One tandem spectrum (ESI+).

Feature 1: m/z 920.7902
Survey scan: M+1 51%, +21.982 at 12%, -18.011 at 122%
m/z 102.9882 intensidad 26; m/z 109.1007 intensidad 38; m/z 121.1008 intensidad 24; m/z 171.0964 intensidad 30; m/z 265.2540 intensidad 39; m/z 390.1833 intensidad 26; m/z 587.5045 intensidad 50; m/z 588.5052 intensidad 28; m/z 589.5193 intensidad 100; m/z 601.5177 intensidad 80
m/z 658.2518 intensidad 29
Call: By mass alone: 121.1008 C9H13+, 109.1007 C8H13+. Observed at 19.4 min. Collision energy 30.

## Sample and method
Instrument: Thermo Orbitrap ID-X Tribrid
Method: positive mode lipidomics, C18
Run type: pooled QC
Run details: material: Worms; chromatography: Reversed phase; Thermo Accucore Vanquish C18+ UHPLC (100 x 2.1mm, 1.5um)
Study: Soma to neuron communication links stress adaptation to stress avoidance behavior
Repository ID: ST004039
